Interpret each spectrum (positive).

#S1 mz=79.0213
+++, over 40%: 63.9979, 79.0212 [C2H7OS+ precursor]. ++, 10 to 40%: 61.0108 [C2H5S+ (loss of H2O)]. +, up to 10%: 62.0186.
ID: C2H6OS, seen as [M+H]+; assigned to Dimethyl sulfoxide, C[S+](C)[O-]. Confidence 0.90. RT = 230 s.
Possible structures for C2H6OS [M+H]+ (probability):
  Dimethyl sulfoxide, C[S+](C)[O-], p=90%
  not listed, p=10%

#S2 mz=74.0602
+++, over 40%: 74.0602 [C3H8NO+ precursor]. ++, 10 to 40%: 56.0498 [C3H6N+ (loss of H2O)]. +, up to 10%: 57.0338 [C3H5O+ (loss of NH3)], 57.0701.
ID: Ion C3H8NO+, likely [M+H]+ of C3H7NO; structure open. Confidence 0.92. RT = 231 s.
Possible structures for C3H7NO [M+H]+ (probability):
  Aminoacetone, CC(=O)CN, p=28%
  not listed, p=72%

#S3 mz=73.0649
+++, over 40%: 55.0545 [C4H7+ (loss of H2O)], 73.0649 [C4H9O+ precursor].
ID: Ion C4H9O+, likely [M+H]+ of C4H8O; structure open. Confidence 0.95. RT = 232 s.
Possible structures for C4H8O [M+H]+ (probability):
  Butanone, CCC(C)=O, p=47%
  2-methylpropanal, CC(C)C=O, p=11%
  not listed, p=42%

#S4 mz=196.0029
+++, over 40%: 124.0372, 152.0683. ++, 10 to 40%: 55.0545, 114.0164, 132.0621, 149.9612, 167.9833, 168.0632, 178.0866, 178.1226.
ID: Probably not a sample metabolite as such: iron adduct ion, FeC4H12O5+. This scan alone may not settle the call. Confidence 0.95. RT = 232 s

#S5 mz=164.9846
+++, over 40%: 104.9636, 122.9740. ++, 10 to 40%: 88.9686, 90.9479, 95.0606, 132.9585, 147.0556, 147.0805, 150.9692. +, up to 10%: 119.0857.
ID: Probably not a sample metabolite as such: iron adduct ion, FeC3H9O4+. Confidence 0.97. RT = 232 s

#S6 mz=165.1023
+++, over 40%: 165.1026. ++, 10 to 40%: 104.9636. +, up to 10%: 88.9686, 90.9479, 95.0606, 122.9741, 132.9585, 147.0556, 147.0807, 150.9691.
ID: Ion formula probably C9H13N2O+. This spectrum alone may not be enough to confirm it. RT = 233 s

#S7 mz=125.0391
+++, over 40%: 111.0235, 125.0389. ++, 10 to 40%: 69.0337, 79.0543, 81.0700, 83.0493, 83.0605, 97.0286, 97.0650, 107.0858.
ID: Unknown. RT = 235 s

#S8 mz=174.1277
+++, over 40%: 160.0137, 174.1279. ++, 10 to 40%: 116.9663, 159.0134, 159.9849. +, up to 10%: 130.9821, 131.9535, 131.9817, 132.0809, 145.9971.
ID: Ion formula probably C12H16N+. Another ion of the same compound would help confirm this. Much of the strong signal is not assigned to this ion. RT = 235 s

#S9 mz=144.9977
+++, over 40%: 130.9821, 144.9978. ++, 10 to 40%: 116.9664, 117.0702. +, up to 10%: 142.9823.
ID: Likely inorganic or metal-containing ion. Confidence 0.80. RT = 235 s

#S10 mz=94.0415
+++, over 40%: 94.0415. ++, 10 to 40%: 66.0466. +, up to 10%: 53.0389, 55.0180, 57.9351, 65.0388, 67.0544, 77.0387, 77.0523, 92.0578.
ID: Neutral losses: CO to 66.0466. Low-mass fragments fit 77.0387 C6H5+, 65.0388 C5H5+, 55.0180 C3H3O+, 53.0389 C4H5+. RT = 236 s

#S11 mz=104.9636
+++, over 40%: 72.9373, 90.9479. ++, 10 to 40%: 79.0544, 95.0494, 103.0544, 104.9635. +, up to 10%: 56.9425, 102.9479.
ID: Probably not a sample metabolite as such: iron adduct ion, FeCH5O2+. Confidence 0.97. RT = 237 s

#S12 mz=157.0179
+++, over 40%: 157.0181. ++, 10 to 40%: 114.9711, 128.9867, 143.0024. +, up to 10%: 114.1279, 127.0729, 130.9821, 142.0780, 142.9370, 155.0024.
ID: Neutral losses: C2H4 to 128.9867, C3H6 to 114.9711. RT = 237 s

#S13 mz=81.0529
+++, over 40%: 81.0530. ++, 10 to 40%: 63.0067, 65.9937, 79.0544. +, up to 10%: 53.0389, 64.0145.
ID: Ion formula probably C5H6N+. The selected precursor is its M+1 isotope peak. RT = 238 s

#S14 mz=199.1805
+++, over 40%: 74.0966 [C4H12N+ (loss of C7H11NO)], 199.1806 [C11H23N2O+ precursor]. ++, 10 to 40%: 100.0759 [C5H10NO+ (loss of C6H13N)]. +, up to 10%: 69.0700 [C5H9+ (loss of C6H14N2O)], 83.0857 [C6H11+ (loss of C5H12N2O)], 139.0727, 144.9977, 171.0881, 181.0968, 184.9929.
ID: Tentatively 3-cyclohexyl-1,1-diethylurea, CCN(CC)C(=O)NC1CCCCC1 or a related isomer (C11H22N2O, [M+H]+). Class: Organic carbonic acids and derivatives. Confidence 0.50. RT = 238 s.
Possible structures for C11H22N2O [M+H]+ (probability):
  3-cyclohexyl-1,1-diethylurea, CCN(CC)C(=O)NC1CCCCC1, p=27%
  not listed, p=73%

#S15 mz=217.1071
+++, over 40%: 155.0705 [C8H11O3+ (loss of C2H6O2)], 217.1070 [C10H17O5+ precursor]. ++, 10 to 40%: 111.0442 [C6H7O2+ (loss of C4H10O3)], 173.0811 [C8H13O4+ (loss of C2H4O)]. +, up to 10%: 55.0544 [C4H7+ (loss of C6H10O5)], 83.0493 [C5H7O+ (loss of C5H10O4)], 83.0856 [C6H11+ (loss of C4H6O5)], 85.0650 [C5H9O+ (loss of C5H8O4)], 129.0549 [C6H9O3+ (loss of C4H8O2)], 199.0969 [C10H15O4+ (loss of H2O)].
ID: Tentatively Lactone G (AA-DEG), O=C1CCCCC(=O)OCCOCCO1 or a related isomer (C10H16O5, [M+H]+). Confidence 0.60. RT = 238 s.
Possible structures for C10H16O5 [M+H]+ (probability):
  Lactone G (AA-DEG), O=C1CCCCC(=O)OCCOCCO1, p=46%
  not listed, p=54%

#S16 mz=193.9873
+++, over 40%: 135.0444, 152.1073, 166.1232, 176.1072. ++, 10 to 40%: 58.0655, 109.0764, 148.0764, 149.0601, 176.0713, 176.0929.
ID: Unassigned. RT = 238 s

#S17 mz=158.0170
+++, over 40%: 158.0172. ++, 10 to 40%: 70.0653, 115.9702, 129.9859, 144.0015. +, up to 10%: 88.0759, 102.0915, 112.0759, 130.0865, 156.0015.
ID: Likely metal adduct ion. Confidence 0.65. RT = 238 s

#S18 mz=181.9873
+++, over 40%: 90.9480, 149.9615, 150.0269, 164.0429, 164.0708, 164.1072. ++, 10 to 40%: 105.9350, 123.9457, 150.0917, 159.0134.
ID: Probably not a sample metabolite as such: iron adduct ion, FeC3H10O5+. This scan alone may not settle the call. Confidence 0.80. RT = 240 s

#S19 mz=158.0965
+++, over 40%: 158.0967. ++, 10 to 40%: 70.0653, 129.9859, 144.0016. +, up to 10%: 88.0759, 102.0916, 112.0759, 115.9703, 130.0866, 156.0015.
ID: Ion formula probably C11H12N+. This spectrum alone may not be enough to confirm it. RT = 240 s

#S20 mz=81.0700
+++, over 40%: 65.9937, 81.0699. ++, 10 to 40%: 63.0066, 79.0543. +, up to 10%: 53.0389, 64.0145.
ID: Ion formula C6H9+; adduct and structure open. Possibly formed in the source. RT = 240 s

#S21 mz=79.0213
+++, over 40%: 63.9979, 79.0213 [C2H7OS+ precursor]. ++, 10 to 40%: 61.0109 [C2H5S+ (loss of H2O)]. +, up to 10%: 62.0187.
ID: C2H6OS, seen as [M+H]+; assigned to Dimethyl sulfoxide, C[S+](C)[O-]. Confidence 0.90. RT = 241 s.
Possible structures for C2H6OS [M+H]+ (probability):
  Dimethyl sulfoxide, C[S+](C)[O-], p=90%
  not listed, p=10%

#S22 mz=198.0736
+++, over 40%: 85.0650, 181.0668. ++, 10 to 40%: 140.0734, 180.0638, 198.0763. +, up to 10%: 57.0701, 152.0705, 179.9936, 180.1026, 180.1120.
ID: Ion formula probably C7H13NNaO4+. RT = 242 s

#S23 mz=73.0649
+++, over 40%: 55.0546 [C4H7+ (loss of H2O)], 73.0650 [C4H9O+ precursor].
ID: Ion C4H9O+, likely [M+H]+ of C4H8O; structure open. Class: Organooxygen compounds. Confidence 0.95. RT = 243 s.
Possible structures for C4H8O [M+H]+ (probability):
  Butanone, CCC(C)=O, p=47%
  2-methylpropanal, CC(C)C=O, p=11%
  not listed, p=42%

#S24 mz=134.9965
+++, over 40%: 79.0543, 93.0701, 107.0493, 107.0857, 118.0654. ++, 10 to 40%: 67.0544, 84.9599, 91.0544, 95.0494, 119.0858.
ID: Likely inorganic or metal-containing ion. This scan alone may not settle the call. Confidence 0.78. RT = 244 s

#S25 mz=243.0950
+++, over 40%: 180.0632 [C7H9F3NO+ (loss of CH5NO2)]. ++, 10 to 40%: 197.0898 [C7H12F3N2O+ (loss of CH2O2)], 243.0952 [C8H14F3N2O3+ precursor].
ID: [M+H]+ of C8H13F3N2O3; best candidate, uncertain: N(6)-trifluoroacetyl-lysine, NC(CCCCNC(=O)C(F)(F)F)C(=O)O. Confidence 0.64. RT = 245 s.
Possible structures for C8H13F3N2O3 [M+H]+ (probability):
  N(6)-trifluoroacetyl-lysine, NC(CCCCNC(=O)C(F)(F)F)C(=O)O, p=64%
  not listed, p=36%

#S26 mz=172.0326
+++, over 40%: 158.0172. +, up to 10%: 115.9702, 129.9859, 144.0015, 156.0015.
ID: Likely metal adduct ion. Confidence 0.56. RT = 246 s

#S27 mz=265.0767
+++, over 40%: 220.0560 [C7H10F3NNaO2+ (loss of CH3NO)], 265.0771 [C8H13F3N2NaO3+ precursor]. ++, 10 to 40%: 123.0794. +, up to 10%: 58.0654 [C3H8N+], 122.0716, 167.0931.
ID: [M+Na]+ of C8H13F3N2O3; best candidate, uncertain: N(6)-trifluoroacetyl-lysine, NC(CCCCNC(=O)C(F)(F)F)C(=O)O. Another ion of the same compound would help confirm this. Confidence 0.58. RT = 246 s

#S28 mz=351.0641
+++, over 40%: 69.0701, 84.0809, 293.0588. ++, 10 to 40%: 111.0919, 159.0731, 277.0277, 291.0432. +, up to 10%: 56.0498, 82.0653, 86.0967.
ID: Neutral losses: C2H4O2 to 291.0432. Low-mass fragments fit 111.0919 C6H11N2+, 86.0967 C5H12N+, 84.0809 C5H10N+, 82.0653 C5H8N+, 69.0701 C5H9+, 56.0498 C3H6N+. Commonly read as 84.0809 (lysine or pipecolate immonium), though other structures fit. Ranked ion formulas (unconfirmed): C15H15N2O6S+, score 0.37. RT = 247 s

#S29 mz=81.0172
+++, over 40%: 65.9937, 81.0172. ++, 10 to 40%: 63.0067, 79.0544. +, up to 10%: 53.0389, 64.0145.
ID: Neutral losses: H2O to 63.0067. RT = 248 s

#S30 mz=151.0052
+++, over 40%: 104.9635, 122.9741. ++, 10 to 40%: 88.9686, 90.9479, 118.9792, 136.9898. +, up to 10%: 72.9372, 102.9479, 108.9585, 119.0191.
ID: Likely inorganic or metal-containing ion. Confidence 0.80. RT = 250 s

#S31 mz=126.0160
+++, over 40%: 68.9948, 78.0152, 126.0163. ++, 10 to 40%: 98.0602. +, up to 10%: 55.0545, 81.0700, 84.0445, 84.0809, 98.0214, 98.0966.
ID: Unknown. RT = 251 s

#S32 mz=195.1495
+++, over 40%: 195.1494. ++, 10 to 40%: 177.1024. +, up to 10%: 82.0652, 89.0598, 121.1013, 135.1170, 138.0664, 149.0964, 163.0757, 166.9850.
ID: Ion formula probably C11H19N2O+. This spectrum alone may not be enough to confirm it. RT = 251 s

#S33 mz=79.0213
+++, over 40%: 63.9979, 79.0213 [C2H7OS+ precursor]. ++, 10 to 40%: 61.0109 [C2H5S+ (loss of H2O)]. +, up to 10%: 62.0187.
ID: C2H6OS, seen as [M+H]+; assigned to Dimethyl sulfoxide, C[S+](C)[O-]. Confidence 0.90. RT = 252 s.
Possible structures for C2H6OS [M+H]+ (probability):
  Dimethyl sulfoxide, C[S+](C)[O-], p=90%
  not listed, p=10%

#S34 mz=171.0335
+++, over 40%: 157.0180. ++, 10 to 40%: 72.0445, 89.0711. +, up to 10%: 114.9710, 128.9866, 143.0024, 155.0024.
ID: Probably not a sample metabolite as such: calcium adduct ion, CaC7H10NNa+. Confidence 0.72. RT = 257 s

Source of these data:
Mass spectrometer: Q Exactive HF
Preparation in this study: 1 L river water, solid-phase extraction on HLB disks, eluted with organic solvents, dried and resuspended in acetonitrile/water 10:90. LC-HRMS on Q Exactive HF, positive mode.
Run details: setting: river, Luxembourg monitoring; extract: solid-phase extraction (HLB disk), acetonitrile/water 10:90; method: LC-HRMS Q Exactive HF, positive mode; material: river surface water
Dataset: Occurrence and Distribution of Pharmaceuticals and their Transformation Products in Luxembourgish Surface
